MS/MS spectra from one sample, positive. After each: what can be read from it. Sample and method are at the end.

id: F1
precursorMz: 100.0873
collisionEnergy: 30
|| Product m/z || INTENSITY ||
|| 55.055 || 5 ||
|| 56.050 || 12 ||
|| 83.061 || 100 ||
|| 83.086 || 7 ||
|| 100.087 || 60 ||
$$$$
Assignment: Precursor loses NH3 to 83.061. By mass alone: 83.086 C6H11+, 83.061 C4H7N2+. It comes off at 19.2 min.

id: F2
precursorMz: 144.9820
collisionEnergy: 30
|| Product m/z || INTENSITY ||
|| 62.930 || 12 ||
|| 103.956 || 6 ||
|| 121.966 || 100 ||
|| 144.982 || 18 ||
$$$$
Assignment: Reads as inorganic or metal-containing ion. Estimated probability 0.80. It comes off at 19.2 min.

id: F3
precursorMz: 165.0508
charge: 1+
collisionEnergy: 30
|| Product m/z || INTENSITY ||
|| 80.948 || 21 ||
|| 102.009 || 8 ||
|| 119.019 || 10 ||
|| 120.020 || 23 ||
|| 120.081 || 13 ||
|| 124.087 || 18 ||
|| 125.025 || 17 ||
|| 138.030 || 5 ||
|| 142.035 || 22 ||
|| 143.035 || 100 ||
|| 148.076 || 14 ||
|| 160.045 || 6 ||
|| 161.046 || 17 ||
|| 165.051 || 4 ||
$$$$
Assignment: Reads as magnesium adduct ion (MgC6H9N2O2+). This scan alone may not settle the call. Estimated probability 0.92. It comes off at 19.2 min.

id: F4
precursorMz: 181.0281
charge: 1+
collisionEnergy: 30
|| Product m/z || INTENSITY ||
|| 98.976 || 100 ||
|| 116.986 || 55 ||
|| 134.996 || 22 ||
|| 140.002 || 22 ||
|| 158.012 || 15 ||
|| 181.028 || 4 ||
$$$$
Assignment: Reads as calcium adduct ion (CaC6H9N2O2+). Estimated probability 0.89. It comes off at 19.2 min.

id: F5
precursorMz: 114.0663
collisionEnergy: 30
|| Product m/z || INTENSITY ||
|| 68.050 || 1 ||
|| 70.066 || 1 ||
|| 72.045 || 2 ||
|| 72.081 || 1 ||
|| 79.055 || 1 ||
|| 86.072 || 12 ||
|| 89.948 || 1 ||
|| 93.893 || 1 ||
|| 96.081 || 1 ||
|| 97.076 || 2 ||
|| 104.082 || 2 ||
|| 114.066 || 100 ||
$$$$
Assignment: Tentatively Creatinine, CN1CC(=O)NC1=N or a related isomer (C4H7N3O, [M+H]+). Class: Carboxylic acids and derivatives. Estimated probability 0.54. It comes off at 19.2 min.
Fragment ions: m/z 72.045 C3H6NO+ loss of CH2N2; m/z 86.072 C3H8N3+ loss of CO; m/z 114.066 precursor
Candidates, with the chance of each: Creatinine, CN1CC(=O)NC1=N as [M+H]+ 0.38; Creatine, CN(CC(=O)O)C(=N)N as [M+H-H2O]+ 0.07; not listed 0.55

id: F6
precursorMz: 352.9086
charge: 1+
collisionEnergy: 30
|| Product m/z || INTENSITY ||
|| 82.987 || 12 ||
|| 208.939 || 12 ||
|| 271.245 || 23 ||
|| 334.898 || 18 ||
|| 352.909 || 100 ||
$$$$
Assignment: Reads as inorganic or metal-containing ion. Estimated probability 0.65. It comes off at 19.2 min.

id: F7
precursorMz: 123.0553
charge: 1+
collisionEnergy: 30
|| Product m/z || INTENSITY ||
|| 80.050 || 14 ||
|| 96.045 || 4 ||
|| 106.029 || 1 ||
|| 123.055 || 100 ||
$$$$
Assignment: Tentatively Nicotinamide, NC(=O)c1cccnc1 (C6H6N2O, [M+H]+). Class: Pyridines and derivatives. Estimated probability 0.64. It comes off at 19.2 min.
Fragment ions: m/z 80.050 C5H6N+ loss of HNCO; m/z 96.045 C5H6NO+ loss of HCN; m/z 106.029 C6H4NO+ loss of NH3; m/z 123.055 precursor
Candidates for C6H6N2O [M+H]+, with the chance of each: Nicotinamide, NC(=O)c1cccnc1 0.64; not listed 0.36

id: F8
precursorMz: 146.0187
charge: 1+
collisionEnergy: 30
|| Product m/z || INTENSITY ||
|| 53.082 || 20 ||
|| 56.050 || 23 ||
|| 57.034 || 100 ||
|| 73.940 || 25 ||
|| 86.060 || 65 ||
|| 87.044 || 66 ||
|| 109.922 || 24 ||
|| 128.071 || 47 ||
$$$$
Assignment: No confident match or formula. It comes off at 19.2 min.

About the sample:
Species: Mus musculus
Acquired on: Thermo Q Exactive HF-X Orbitrap
Method: HILIC positive mode
Extract: acetonitrile/methanol/water 4/4/2
Genotype: wild type
Material: Liver
Treatment: fed (control)
Title: Metabolite analysis of hepatic Pptc7-ko mice under fed or fasting conditions
